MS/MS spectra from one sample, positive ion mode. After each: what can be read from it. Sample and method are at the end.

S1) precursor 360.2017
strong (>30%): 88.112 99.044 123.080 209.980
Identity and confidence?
Ion formula probably C17H30NO7+. A better scan would help confirm this. Confidence 0.82. The spectrum may be mixed. Retention 23 s. Energy setting: 30.
Assigned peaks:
  88.112 = C5H14N+
  99.044 = C5H7O2+
  123.080 = C8H11O+

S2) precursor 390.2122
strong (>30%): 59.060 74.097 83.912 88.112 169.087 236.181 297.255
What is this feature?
Ion formula probably C18H32NO8+. A better scan would help confirm this. The spectrum may be mixed. Retention 23 s. Energy setting: 30.

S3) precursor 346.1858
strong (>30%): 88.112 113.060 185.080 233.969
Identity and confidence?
Ion formula probably C16H28NO7+. Confidence 0.72. The spectrum may be mixed. Retention 23 s. Energy setting: 30.
Assigned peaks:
  88.112 = C5H14N+
  113.060 = C6H9O2+
  185.080 = C9H13O4+ (C7H15NO3 lost)

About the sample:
Species: Caenorhabditis elegans
Mass spectrometer: Thermo Orbitrap ID-X Tribrid
Study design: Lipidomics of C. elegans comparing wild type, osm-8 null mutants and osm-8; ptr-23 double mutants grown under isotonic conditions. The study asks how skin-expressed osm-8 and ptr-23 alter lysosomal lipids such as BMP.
This injection: material: whole worms (day 1 adults); time: day 1 adult; genotype: osm-8(dr170) mutant; medium: NGM plates with OP50, 51 mM NaCl; method: positive mode lipidomics, C18
Project: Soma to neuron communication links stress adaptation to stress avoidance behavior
